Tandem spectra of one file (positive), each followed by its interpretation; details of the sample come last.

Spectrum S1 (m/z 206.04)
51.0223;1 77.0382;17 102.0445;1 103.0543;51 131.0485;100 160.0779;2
Reads as inorganic or metal-containing ion. This scan alone may not settle the call. Confidence 0.78. Retention time: 425 s.

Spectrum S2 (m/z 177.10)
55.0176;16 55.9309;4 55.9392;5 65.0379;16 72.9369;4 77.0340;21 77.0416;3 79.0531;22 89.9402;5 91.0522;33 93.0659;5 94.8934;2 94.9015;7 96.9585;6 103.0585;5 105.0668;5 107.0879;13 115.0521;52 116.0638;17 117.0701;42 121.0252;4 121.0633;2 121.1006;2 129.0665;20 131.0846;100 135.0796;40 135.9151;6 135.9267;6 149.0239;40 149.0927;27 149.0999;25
Reads as inorganic or metal-containing ion. This scan alone may not settle the call. Confidence 0.78. Retention time: 429 s.

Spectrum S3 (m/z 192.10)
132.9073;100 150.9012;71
Reads as inorganic or metal-containing ion. This scan alone may not settle the call. Confidence 0.78. Retention time: 426 s.

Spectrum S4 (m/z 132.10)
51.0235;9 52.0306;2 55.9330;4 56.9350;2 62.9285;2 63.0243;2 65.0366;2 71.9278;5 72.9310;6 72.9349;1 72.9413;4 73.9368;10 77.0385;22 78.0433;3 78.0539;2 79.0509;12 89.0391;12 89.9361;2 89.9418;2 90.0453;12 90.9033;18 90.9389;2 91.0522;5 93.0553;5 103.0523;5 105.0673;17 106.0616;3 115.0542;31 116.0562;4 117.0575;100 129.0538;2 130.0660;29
No formula scored well. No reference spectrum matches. The spectrum may be mixed. Retention time: 434 s.

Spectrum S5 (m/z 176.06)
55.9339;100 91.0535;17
Reads as inorganic or metal-containing ion. This scan alone may not settle the call. Confidence 0.78. Retention time: 433 s.

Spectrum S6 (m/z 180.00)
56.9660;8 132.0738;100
Reads as inorganic or metal-containing ion. This scan alone may not settle the call. Confidence 0.78. Retention time: 429 s.

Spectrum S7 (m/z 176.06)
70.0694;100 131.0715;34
Reads as inorganic or metal-containing ion. This scan alone may not settle the call. Confidence 0.78. Retention time: 428 s.

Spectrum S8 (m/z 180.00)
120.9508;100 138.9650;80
Reads as inorganic or metal-containing ion. This scan alone may not settle the call. Confidence 0.78. Retention time: 424 s.

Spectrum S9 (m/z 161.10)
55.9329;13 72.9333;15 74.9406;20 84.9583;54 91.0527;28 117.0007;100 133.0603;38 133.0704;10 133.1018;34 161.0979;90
Reads as inorganic or metal-containing ion. This scan alone may not settle the call. Confidence 0.78. Retention time: 429 s.

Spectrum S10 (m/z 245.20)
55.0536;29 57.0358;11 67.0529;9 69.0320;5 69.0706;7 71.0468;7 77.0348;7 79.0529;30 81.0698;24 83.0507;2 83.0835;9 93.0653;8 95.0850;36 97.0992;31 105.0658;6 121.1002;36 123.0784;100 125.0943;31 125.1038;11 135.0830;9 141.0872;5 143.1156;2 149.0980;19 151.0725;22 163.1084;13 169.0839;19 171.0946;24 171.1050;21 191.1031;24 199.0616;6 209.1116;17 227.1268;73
Reads as inorganic or metal-containing ion. This scan alone may not settle the call. Confidence 0.78. Retention time: 424 s.

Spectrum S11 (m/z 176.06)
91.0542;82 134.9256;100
Reads as inorganic or metal-containing ion. This scan alone may not settle the call. Confidence 0.78. Retention time: 430 s.

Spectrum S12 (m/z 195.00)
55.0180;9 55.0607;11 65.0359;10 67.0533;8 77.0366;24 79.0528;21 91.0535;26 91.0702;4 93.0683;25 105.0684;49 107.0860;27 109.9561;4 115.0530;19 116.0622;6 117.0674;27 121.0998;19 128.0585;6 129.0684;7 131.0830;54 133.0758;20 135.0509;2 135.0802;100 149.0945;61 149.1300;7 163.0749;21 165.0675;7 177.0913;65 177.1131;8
No formula scored well. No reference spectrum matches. Retention time: 429 s.

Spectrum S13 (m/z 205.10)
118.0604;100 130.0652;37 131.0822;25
Reads as inorganic or metal-containing ion. This scan alone may not settle the call. Confidence 0.78. Retention time: 432 s.

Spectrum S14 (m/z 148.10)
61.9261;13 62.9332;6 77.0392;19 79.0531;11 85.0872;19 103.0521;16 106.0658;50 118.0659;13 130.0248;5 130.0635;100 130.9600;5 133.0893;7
Reads as inorganic or metal-containing ion. This scan alone may not settle the call. Confidence 0.78. Retention time: 426 s.

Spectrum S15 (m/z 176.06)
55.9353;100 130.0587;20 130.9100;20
Reads as inorganic or metal-containing ion. This scan alone may not settle the call. Confidence 0.78. Retention time: 422 s.

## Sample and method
Organism: Mus musculus
MS platform: ABI Sciex 5600 TripleTOF
Material: serum
Treatment: none (chow diet)
Genotype: wild type
Run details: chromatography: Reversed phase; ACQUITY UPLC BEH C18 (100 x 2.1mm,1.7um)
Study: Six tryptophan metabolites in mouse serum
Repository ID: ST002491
